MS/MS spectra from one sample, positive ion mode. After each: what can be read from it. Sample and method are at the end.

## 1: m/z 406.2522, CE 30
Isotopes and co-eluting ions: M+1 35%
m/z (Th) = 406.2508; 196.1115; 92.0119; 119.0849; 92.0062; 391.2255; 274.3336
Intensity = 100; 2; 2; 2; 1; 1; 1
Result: Best ion formula, uncertain: C30H32N+. This scan alone may not settle the call. RT = 1381 s

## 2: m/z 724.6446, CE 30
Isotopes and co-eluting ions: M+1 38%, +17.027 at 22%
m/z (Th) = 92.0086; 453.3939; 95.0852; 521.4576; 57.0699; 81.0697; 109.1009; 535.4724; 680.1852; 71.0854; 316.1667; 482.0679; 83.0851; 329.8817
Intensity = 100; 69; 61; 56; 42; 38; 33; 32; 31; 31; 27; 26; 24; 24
ann = -; C28H53O4+; C7H11+; -; C4H9+; C6H9+; C8H13+; C34H63O4+; -; C5H11+; -; -; C6H11+; -
Result: Best ion formula, uncertain: C44H86NO6+. RT = 1382 s

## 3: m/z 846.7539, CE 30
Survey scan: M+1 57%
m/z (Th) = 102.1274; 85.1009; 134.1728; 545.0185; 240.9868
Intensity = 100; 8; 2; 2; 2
ann = -; C6H13+; -; -; -
Result: Best ion formula, uncertain: C53H100NO6+. RT = 1383 s

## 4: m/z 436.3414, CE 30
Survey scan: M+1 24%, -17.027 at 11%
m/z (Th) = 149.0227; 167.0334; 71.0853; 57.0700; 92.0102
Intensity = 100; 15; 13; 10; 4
ann = C8H5O3+; C8H7O4+; C5H11+; C4H9+; -
Result: C26H46NO4+; most likely C26H42O4 as [M+NH4]+. No structure assigned. Likely class: Benzene and substituted derivatives. RT = 1383 s.
Candidates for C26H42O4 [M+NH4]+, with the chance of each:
- Dinonyl phthalate, CCCCCCCCCOC(=O)c1ccccc1C(=O)OCCCCCCCCC: 0.11
- Octyl decyl phthalate, CCCCCCCCCCOC(=O)c1ccccc1C(=O)OCCCCCCCC: 0.05
- 1-O-heptyl 2-O-undecyl benzene-1,2-dicarboxylate, CCCCCCCCCCCOC(=O)c1ccccc1C(=O)OCCCCCCC: 0.04
- bis(2-ethylheptyl) benzene-1,2-dicarboxylate, CCCCCC(CC)COC(=O)c1ccccc1C(=O)OCC(CC)CCCCC: 0.03
- none of these: 0.77

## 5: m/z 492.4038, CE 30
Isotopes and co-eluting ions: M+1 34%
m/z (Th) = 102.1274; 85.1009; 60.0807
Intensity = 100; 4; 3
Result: Best ion formula, uncertain: C30H54NO4+. RT = 1383 s

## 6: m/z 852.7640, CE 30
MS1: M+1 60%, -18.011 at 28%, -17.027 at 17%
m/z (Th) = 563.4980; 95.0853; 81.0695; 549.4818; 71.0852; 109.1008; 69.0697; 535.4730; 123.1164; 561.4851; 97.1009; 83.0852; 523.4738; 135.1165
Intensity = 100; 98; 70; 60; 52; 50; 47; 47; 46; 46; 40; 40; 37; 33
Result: Best ion formula, uncertain: C52H102NO7+. RT = 1384 s

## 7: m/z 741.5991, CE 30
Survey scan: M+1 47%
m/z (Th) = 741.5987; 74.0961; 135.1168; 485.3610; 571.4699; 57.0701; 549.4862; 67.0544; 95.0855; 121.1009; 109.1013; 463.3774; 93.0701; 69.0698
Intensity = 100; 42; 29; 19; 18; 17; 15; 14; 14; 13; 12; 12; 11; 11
ann = precursor; -; C10H15+; -; -; C4H9+; C35H65O4+; C5H7+; C7H11+; C9H13+; C8H13+; C29H51O4+; C7H9+; C5H9+
Result: Ion formula C45H82NaO6+; adduct and structure open. Likely class: Glycerolipids. This scan alone may not settle the call. RT = 1384 s

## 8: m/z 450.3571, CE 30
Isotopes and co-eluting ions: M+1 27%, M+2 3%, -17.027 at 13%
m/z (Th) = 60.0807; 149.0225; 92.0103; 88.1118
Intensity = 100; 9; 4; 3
ann = C3H10N+; C8H5O3+; -; -
Result: Ion formula C27H48NO4+; adduct and structure open. This scan alone may not settle the call. RT = 1384 s

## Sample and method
Source: Mus musculus
MS platform: Thermo Q Exactive Orbitrap
Preparation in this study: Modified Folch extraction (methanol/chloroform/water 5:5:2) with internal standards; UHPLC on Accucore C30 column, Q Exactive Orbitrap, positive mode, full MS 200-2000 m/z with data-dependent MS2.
Run details: strain: 3T3-L1; material: differentiated adipocytes (cultured cells); time: 96 h; dose: 100 uM; treatment: even-chain fatty acid mix (FA 16:0, FA 16:1(9Z)); genotype: wild type
Project: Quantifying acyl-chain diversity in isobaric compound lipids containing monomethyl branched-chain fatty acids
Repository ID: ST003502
